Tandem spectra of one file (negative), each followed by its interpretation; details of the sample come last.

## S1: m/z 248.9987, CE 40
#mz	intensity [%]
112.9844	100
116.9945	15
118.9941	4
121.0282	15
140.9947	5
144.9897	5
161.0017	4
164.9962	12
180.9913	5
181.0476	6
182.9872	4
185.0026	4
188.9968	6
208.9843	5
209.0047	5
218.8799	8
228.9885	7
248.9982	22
Ion formula probably C7H3F6O3-. This scan alone may not settle the call. Estimated probability 0.71. The spectrum may be mixed. RT 335 s.
Peak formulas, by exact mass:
- 248.9982 C7H3F6O3- (precursor)
- 188.9968 C5H2F5O2- (loss of C2HFO)
- 118.9941 C4HF2O2- (loss of C3H2F4O)
- 116.9945 C5F3- (loss of C2H3F3O3)
- 112.9844 C2F3O2- (loss of C5H3F3O)

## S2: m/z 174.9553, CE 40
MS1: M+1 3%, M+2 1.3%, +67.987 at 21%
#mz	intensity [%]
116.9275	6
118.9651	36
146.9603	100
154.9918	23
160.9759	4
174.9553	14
Reads as inorganic or metal-containing ion. Estimated probability 0.80. RT 338 s.

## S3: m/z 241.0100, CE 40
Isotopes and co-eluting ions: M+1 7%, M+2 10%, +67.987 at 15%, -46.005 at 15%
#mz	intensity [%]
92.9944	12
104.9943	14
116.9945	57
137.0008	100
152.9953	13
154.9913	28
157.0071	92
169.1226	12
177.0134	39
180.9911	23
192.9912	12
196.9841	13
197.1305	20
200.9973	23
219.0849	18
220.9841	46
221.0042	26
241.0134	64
Precursor loses HF to 221.0042. No confident formula. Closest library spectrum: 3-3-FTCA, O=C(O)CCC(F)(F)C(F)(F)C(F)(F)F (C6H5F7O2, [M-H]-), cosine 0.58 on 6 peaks; too weak to name it. RT 336 s.

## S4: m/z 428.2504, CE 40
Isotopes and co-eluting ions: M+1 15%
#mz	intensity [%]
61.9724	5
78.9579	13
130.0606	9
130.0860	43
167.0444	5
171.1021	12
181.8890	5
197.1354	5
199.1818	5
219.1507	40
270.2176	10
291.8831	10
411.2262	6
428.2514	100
Ion C19H34N5O6-, likely [M-H]- of C19H35N5O6; structure open. This scan alone may not settle the call. Estimated probability 0.89. RT 336 s.
Peak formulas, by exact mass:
- 428.2514 C19H34N5O6- (precursor)
- 411.2262 C19H31N4O6- (loss of NH3)
- 270.2176 C14H28N3O2- (loss of C5H6N2O4)
- 219.1507 C13H19N2O-
- 199.1818 C11H23N2O-
- 171.1021 C9H15O3-
- 130.0860 C6H12NO2-
- 130.0606 C4H8N3O2-

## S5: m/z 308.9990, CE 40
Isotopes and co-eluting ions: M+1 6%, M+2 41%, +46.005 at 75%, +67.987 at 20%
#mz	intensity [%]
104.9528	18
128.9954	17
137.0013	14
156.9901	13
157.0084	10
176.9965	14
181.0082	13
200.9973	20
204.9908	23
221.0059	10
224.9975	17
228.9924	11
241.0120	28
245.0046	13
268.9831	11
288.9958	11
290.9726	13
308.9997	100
Ion formula probably C12H3F6O3-. RT 336 s.

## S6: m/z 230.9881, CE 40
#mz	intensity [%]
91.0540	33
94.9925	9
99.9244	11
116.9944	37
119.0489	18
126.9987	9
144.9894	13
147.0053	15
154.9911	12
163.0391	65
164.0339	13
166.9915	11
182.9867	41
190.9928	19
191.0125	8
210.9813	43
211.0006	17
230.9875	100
Ion C7HF6O2-, likely [M-H]- of C7H2F6O2; structure open. Estimated probability 0.84. The spectrum may be mixed. RT 340 s.
Peak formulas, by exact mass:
- 230.9875 C7HF6O2- (precursor)
- 210.9813 C7F5O2- (loss of HF)
- 166.9915 C6F5- (loss of CHFO2)
- 154.9911 C5F5- (loss of C2HFO2)
- 116.9944 C5F3- (loss of C2HF3O2)

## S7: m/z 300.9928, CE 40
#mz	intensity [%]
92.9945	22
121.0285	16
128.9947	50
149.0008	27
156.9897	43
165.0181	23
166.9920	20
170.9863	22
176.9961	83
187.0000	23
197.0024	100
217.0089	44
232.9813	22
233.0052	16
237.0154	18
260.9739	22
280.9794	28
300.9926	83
Reads as metal adduct ion. Estimated probability 0.53. The spectrum may be mixed. RT 340 s.

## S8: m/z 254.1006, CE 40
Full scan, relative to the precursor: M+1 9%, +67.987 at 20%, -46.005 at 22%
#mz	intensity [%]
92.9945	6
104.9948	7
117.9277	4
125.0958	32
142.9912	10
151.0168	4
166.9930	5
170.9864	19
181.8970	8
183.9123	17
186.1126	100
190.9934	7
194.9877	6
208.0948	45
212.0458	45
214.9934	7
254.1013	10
Ion formula probably C10H17NNaO5-. This ion alone may not settle the call. Estimated probability 0.88. RT 337 s.
Peak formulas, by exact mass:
- 254.1013 C10H17NNaO5- (precursor)
- 208.0948 C9H15NNaO3- (loss of CH2O2)
- 186.1126 C9H16NO3- (loss of CHNaO2)
- 125.0958 C8H13O- (loss of C2H4NNaO4)
- 104.9948 C4H2NaO2- (loss of C6H15NO3)
- 92.9945 C3H2NaO2- (loss of C7H15NO3)

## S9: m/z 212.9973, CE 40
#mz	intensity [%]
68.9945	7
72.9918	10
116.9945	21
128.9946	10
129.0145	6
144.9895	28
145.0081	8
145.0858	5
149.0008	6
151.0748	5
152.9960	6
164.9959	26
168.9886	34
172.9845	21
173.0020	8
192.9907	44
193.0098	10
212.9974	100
Ion formula C7H2F5O2-; adduct and structure open. This scan alone may not settle the call. Estimated probability 0.93. The spectrum may be mixed. RT 337 s.
Peak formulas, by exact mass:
- 212.9974 C7H2F5O2- (precursor)
- 192.9907 C7HF4O2- (loss of HF)
- 164.9959 C6HF4O- (loss of CHFO)
- 152.9960 C5HF4O- (loss of C2HFO)
- 149.0008 C6HF4- (loss of CHFO2)
- 116.9945 C5F3- (loss of C2H2F2O2)
- 68.9945 CF3- (loss of C6H2F2O2)

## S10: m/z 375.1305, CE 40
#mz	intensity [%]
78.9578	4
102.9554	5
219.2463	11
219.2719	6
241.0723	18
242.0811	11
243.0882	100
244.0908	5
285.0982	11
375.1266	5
Ion C17H19N4O6-, likely [M-H]- of C17H20N4O6; structure open. Estimated probability 0.89. The spectrum may be mixed. RT 337 s.
Peak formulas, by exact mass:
- 375.1266 C17H19N4O6- (precursor)
- 285.0982 C14H13N4O3- (loss of C3H6O3)
- 243.0882 C12H11N4O2- (loss of C5H8O4)
- 242.0811 C14H12NO3- (loss of C3H7N3O3)

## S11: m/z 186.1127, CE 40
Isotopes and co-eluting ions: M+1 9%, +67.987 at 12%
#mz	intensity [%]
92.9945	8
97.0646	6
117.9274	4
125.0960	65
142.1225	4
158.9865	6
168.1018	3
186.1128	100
Ion C9H16NO3-, likely [M-H]- of C9H17NO3; structure open. Estimated probability 0.88. RT 336 s.
Peak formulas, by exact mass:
- 186.1128 C9H16NO3- (precursor)
- 168.1018 C9H14NO2- (loss of H2O)
- 142.1225 C8H16NO- (loss of CO2)
- 125.0960 C8H13O- (loss of CH3NO2)
- 97.0646 C6H9O- (loss of C3H7NO2)

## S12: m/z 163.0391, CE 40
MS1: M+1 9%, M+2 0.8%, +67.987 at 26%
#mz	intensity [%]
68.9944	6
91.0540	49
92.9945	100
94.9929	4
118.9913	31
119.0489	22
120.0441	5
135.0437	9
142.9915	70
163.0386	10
Ion C9H7O3-, likely [M-H]- of C9H8O3; structure open. Some main peaks are unassigned, so the spectrum may be mixed. RT 336 s.

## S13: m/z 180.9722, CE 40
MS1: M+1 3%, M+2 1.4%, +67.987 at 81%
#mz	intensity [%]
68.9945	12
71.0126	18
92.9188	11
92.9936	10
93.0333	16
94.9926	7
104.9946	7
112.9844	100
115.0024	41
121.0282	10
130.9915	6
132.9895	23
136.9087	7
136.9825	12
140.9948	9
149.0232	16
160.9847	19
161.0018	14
Precursor loses CO2 to 136.9825. No confident formula. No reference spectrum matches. RT 340 s.

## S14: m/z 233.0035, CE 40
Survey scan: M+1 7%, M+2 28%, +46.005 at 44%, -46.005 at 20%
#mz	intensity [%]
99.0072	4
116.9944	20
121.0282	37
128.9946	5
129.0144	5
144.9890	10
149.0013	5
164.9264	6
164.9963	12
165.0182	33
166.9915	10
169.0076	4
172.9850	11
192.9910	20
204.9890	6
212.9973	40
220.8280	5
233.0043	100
Ion formula probably C7H3F6O2-. This ion alone may not settle the call. RT 337 s.

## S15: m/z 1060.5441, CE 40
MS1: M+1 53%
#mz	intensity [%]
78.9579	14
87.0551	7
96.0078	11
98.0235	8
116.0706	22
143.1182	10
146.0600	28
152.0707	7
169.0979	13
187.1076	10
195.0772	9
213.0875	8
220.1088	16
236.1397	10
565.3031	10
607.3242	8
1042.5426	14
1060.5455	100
No confident formula. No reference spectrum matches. RT 338 s.

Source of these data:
Species: Edwardsiella tarda
MS platform: Agilent 6470A
Preparation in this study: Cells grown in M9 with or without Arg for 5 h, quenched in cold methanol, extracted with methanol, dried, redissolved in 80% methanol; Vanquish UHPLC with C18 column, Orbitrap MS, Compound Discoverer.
This injection: medium: M9 minimal medium; material: Bacterial cells; treatment: control (no arginine); strain: ATCC 15947; time: 5 h
Study: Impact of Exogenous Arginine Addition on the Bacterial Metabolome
